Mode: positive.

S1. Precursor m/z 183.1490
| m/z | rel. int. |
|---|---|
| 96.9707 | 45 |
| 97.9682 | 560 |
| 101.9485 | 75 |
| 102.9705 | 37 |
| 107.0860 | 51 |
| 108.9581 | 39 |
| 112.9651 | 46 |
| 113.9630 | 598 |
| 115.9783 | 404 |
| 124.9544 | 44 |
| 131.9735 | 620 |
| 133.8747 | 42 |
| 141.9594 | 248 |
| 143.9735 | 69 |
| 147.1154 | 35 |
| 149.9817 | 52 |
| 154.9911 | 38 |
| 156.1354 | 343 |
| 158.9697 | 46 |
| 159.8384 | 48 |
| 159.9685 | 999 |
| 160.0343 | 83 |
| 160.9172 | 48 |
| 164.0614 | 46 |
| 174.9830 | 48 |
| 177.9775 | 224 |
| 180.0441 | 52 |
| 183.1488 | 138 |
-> Reads as inorganic or metal-containing ion. Elutes at 2.0 min.

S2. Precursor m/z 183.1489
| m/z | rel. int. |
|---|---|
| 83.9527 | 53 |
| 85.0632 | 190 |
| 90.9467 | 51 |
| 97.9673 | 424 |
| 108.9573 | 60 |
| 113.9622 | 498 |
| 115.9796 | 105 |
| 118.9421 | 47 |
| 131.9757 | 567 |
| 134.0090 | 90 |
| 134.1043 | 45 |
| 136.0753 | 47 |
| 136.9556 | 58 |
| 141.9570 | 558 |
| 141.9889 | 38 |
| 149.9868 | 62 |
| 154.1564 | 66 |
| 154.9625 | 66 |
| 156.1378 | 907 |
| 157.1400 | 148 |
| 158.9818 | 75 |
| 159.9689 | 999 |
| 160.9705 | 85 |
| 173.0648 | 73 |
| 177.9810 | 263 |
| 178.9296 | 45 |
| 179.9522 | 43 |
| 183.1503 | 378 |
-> Likely formula C10H18N2O ([M+H]+, ion C10H19N2O+). Much of the strong signal is not assigned to this ion. Elutes at 2.0 min.

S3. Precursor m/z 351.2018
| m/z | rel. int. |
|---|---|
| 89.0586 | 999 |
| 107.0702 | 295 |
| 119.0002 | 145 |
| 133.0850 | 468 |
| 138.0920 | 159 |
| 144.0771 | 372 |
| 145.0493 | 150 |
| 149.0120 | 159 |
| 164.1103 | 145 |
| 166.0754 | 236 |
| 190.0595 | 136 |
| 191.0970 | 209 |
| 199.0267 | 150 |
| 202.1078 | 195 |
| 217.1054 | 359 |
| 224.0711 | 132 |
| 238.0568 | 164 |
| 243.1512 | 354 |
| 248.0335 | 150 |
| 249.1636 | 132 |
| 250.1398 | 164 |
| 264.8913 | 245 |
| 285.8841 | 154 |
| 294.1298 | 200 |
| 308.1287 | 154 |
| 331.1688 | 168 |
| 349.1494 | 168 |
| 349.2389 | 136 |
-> Best ion formula, uncertain: C16H31O8+. A better scan would help confirm this. Much of the strong signal is not assigned to this ion. Elutes at 2.1 min.

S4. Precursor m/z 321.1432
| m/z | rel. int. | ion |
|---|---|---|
| 128.0983 | 77 |  |
| 140.0727 | 179 |  |
| 144.0750 | 115 |  |
| 155.0717 | 98 |  |
| 156.0928 | 79 |  |
| 171.1043 | 77 |  |
| 181.0597 | 83 | C8H9N2O3+ |
| 187.0877 | 100 |  |
| 196.0967 | 93 | C10H14NO3+ |
| 199.0878 | 131 |  |
| 200.1080 | 84 |  |
| 202.1220 | 86 | C13H16NO+ |
| 212.1091 | 146 |  |
| 215.0763 | 112 |  |
| 216.1059 | 86 |  |
| 227.0877 | 101 |  |
| 228.0886 | 220 | C13H12N2O2+• |
| 229.0957 | 101 | C13H13N2O2+ |
| 242.1057 | 163 |  |
| 255.1023 | 84 |  |
| 257.1276 | 234 | C15H17N2O2+ |
| 258.1137 | 356 |  |
| 259.1197 | 84 |  |
| 285.1231 | 999 | C16H17N2O3+ |
| 286.1258 | 358 |  |
| 303.1303 | 457 |  |
| 304.1182 | 648 | C16H18NO5+ |
| 305.1287 | 83 |  |
-> Best ion formula, uncertain: C16H21N2O5+. A better scan would help confirm this. Elutes at 2.3 min.

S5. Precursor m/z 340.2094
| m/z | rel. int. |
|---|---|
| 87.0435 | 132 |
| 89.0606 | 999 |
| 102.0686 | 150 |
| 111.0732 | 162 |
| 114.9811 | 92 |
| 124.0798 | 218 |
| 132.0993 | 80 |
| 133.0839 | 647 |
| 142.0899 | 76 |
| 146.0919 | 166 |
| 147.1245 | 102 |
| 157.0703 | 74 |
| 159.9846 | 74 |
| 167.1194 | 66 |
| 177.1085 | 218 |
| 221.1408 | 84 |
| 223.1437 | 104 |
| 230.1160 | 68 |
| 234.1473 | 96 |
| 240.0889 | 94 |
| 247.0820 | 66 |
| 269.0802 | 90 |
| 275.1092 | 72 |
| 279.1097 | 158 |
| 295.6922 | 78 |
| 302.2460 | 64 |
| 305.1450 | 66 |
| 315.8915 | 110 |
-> Fragments with one fitting formula: 146.0919 C5H12N3O2+, 87.0435 C4H7O2+. Formula: undetermined. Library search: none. Elutes at 2.1 min.

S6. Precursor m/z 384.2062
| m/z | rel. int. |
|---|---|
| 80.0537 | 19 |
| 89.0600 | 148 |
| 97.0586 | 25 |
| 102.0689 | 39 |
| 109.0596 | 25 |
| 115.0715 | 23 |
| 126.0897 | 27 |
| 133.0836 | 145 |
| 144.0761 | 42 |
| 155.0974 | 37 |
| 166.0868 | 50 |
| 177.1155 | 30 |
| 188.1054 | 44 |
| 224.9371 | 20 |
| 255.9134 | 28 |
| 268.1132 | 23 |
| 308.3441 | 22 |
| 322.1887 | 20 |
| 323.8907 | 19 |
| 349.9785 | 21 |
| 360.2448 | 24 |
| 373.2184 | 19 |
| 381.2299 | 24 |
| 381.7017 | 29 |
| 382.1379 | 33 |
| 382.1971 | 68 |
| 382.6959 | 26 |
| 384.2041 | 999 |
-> Fragments with one fitting formula: 144.0761 C5H10N3O2+, 89.0600 C4H9O2+. Often a marker: 89.0600 (polyethylene glycol unit); isomers are possible. Formula: undetermined. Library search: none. Elutes at 2.3 min.

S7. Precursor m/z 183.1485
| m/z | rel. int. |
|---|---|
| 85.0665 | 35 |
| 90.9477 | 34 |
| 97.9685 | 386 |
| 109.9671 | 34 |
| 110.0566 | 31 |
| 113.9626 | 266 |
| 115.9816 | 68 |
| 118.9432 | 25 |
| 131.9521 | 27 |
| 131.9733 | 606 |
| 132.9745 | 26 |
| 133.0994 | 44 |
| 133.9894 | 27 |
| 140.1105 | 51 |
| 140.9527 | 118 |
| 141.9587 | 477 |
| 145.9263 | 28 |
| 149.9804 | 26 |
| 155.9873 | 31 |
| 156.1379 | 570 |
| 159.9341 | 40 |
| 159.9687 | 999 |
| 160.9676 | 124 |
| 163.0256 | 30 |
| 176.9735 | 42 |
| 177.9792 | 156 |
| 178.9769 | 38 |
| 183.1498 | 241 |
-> Likely formula C10H18N2O ([M+H]+, ion C10H19N2O+). Much of the strong signal is not assigned to this ion. Elutes at 2.0 min.

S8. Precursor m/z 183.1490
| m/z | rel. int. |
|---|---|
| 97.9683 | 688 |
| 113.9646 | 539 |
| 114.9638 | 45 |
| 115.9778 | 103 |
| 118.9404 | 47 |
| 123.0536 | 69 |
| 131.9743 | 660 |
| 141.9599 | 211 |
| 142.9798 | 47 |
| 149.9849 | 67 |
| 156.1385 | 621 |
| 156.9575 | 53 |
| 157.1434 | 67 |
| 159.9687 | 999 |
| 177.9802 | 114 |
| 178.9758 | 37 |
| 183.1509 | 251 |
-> Likely formula C10H18N2O ([M+H]+, ion C10H19N2O+). Much of the strong signal is not assigned to this ion. Elutes at 2.0 min.

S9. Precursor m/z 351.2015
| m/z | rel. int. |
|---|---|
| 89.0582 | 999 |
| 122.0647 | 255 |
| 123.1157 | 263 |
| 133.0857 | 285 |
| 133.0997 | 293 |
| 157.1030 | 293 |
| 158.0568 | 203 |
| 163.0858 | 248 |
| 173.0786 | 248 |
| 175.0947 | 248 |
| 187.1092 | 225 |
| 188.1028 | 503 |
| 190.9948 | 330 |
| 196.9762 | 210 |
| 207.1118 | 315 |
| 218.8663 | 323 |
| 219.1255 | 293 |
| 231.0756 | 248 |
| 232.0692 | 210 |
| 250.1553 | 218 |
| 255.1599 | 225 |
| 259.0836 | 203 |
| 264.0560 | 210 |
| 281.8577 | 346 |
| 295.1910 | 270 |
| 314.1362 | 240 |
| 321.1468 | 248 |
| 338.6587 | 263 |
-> Best ion formula, uncertain: C16H31O8+. A better scan would help confirm this. Much of the strong signal is not assigned to this ion. Elutes at 2.1 min.

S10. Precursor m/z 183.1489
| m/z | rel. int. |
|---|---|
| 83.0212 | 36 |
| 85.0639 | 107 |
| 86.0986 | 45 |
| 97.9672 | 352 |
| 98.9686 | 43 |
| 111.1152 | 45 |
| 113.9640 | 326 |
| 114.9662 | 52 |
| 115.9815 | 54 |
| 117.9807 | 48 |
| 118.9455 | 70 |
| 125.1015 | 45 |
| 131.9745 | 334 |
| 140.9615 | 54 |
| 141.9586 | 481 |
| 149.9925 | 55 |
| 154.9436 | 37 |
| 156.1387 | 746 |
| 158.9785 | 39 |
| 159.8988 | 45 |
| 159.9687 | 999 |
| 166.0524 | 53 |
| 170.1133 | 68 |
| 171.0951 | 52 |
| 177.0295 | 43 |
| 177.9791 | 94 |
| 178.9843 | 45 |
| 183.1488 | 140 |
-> Composition C10H19N2O+; not identified further. A better scan would help confirm this. Much of the strong signal is not assigned to this ion. Elutes at 2.2 min.

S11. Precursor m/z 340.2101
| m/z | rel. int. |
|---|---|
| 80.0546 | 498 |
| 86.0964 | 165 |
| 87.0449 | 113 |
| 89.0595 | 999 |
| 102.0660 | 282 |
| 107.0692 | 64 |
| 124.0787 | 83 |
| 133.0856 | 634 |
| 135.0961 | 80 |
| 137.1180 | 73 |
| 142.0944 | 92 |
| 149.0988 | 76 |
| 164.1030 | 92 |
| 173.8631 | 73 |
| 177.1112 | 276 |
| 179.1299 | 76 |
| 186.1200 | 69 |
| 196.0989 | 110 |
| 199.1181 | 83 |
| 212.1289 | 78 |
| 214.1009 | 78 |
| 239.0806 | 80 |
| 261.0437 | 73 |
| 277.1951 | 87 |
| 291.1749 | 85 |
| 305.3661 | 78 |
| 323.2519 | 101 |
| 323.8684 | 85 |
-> Fragments with one fitting formula: 133.0856 C6H13O3+, 107.0692 C4H11O3+, 89.0595 C4H9O2+, 86.0964 C5H12N+. Often a marker: 133.0856 (polyethylene glycol unit), 89.0595 (polyethylene glycol unit), 86.0964 (leucine or isoleucine immonium); isomers are possible. Formula: undetermined. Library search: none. Elutes at 2.1 min.

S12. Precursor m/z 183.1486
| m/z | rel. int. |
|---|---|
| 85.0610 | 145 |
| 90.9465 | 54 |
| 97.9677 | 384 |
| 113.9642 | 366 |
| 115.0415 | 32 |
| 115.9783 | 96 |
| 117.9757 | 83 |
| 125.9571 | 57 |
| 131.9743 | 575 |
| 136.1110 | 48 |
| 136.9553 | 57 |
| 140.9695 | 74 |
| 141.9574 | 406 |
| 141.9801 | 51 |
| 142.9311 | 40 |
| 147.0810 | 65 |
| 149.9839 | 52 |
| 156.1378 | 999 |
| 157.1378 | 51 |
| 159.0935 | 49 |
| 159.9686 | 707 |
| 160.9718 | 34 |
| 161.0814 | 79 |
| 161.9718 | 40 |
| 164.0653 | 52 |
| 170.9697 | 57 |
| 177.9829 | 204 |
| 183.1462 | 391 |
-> Likely formula C10H18N2O ([M+H]+, ion C10H19N2O+). Much of the strong signal is not assigned to this ion. Elutes at 2.0 min.

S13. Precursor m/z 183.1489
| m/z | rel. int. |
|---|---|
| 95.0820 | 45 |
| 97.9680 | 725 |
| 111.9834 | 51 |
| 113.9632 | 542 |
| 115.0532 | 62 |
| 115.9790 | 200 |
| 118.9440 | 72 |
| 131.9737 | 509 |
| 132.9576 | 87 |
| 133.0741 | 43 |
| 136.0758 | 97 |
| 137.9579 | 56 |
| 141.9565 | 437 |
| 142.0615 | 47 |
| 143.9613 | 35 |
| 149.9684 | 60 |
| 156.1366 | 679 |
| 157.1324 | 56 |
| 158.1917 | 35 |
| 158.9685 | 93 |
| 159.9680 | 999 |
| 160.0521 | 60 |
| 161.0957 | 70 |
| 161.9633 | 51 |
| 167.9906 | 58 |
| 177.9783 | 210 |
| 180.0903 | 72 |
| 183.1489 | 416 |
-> Composition C10H19N2O+; not identified further. A better scan would help confirm this. Much of the strong signal is not assigned to this ion. Elutes at 2.0 min.

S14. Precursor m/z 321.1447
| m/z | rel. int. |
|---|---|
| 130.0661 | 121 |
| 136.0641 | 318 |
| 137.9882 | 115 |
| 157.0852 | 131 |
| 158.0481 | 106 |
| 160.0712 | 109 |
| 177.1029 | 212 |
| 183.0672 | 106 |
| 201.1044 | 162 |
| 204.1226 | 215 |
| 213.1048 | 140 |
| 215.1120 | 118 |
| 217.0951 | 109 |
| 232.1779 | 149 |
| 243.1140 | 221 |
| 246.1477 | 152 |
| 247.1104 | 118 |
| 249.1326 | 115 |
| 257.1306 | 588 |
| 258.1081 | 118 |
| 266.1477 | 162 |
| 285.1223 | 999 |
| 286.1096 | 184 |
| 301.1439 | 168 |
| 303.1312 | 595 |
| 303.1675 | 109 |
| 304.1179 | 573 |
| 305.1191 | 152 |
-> Composition C16H21N2O5+; not identified further. Elutes at 2.2 min.

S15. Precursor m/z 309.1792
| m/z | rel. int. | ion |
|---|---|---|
| 83.0854 | 380 | C6H11+ |
| 84.0883 | 78 |  |
| 120.0838 | 121 |  |
| 126.0933 | 503 |  |
| 130.9744 | 59 |  |
| 136.0742 | 76 | C8H10NO+ |
| 136.9755 | 74 |  |
| 138.0956 | 81 |  |
| 143.0607 | 62 | C9H7N2+ |
| 162.0582 | 53 |  |
| 166.0915 | 95 |  |
| 170.0210 | 59 |  |
| 183.0546 | 72 |  |
| 185.0293 | 55 |  |
| 197.1516 | 76 |  |
| 199.0436 | 68 |  |
| 217.0737 | 55 |  |
| 224.0763 | 85 |  |
| 260.0524 | 62 |  |
| 265.9008 | 112 |  |
| 270.9219 | 68 |  |
| 285.9760 | 70 |  |
| 291.1702 | 999 | C16H23N2O3+ |
| 292.0588 | 59 |  |
| 292.1742 | 341 |  |
| 292.2195 | 110 |  |
| 293.1739 | 72 |  |
| 309.1803 | 269 | C16H25N2O4+ precursor |
-> Best ion formula, uncertain: C16H25N2O4+. A better scan would help confirm this. Elutes at 2.2 min.

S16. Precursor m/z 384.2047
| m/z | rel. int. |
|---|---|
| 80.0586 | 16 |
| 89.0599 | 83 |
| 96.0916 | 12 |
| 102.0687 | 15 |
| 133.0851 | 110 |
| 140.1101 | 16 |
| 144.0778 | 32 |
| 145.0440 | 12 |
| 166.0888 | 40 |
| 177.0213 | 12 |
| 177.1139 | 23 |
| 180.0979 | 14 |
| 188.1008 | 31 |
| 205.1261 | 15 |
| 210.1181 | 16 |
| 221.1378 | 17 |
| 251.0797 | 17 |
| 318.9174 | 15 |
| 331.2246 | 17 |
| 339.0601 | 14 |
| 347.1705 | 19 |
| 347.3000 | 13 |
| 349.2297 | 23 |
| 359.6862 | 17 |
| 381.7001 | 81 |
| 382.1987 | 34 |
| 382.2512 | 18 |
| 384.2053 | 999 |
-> Fragments with one fitting formula: 89.0599 C4H9O2+. Often a marker: 89.0599 (polyethylene glycol unit); isomers are possible. Formula: undetermined. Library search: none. Elutes at 2.2 min.

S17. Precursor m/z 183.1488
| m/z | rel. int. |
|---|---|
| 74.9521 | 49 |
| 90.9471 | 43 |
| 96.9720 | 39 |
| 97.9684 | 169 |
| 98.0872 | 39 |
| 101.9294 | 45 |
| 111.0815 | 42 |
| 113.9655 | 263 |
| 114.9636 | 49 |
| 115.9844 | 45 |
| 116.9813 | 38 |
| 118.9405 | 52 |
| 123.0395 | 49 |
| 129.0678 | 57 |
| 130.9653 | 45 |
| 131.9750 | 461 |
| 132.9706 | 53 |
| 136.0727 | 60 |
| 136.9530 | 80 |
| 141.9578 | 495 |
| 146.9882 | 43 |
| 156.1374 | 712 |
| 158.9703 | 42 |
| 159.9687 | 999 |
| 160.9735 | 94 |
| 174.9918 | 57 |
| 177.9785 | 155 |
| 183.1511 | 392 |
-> Likely formula C10H18N2O ([M+H]+, ion C10H19N2O+). Much of the strong signal is not assigned to this ion. Elutes at 2.2 min.

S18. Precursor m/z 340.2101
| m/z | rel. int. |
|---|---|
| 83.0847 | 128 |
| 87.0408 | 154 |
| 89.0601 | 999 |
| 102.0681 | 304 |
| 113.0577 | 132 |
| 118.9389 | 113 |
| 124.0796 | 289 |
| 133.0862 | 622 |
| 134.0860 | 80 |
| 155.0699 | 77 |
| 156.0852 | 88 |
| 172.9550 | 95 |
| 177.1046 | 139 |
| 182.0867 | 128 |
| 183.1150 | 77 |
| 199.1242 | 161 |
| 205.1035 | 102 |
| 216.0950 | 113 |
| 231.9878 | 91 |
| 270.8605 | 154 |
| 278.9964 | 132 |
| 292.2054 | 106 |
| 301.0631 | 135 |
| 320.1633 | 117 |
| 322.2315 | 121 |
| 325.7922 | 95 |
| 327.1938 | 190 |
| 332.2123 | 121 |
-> Mass differences fit CH4S to 292.2054. Fragments with one fitting formula: 155.0699 C8H11O3+, 89.0601 C4H9O2+, 83.0847 C6H11+. Often a marker: 89.0601 (polyethylene glycol unit); isomers are possible. Formula: undetermined. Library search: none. Elutes at 2.1 min.

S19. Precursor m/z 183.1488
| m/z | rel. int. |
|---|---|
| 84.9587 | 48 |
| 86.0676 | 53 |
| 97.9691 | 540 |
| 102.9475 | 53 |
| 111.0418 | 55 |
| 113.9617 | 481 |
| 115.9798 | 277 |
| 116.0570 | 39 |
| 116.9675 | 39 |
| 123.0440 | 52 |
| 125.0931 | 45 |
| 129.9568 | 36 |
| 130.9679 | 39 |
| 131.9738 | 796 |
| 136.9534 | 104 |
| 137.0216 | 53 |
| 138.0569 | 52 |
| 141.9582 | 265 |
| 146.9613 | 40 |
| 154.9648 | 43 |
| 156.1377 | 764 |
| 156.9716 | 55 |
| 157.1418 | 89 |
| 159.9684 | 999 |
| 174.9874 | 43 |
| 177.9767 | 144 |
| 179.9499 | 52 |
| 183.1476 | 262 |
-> Likely formula C10H18N2O ([M+H]+, ion C10H19N2O+). Much of the strong signal is not assigned to this ion. Elutes at 2.0 min.

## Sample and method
Organism or sample type: Homo sapiens
Mass spectrometer: maXis
Run details: method: RP C18 LC-MS/MS positive, maXis qTOF; extract: 90% ethanol; material: feces (swab extract)
Dataset: AMG 500 antibiotics 09222016
Repository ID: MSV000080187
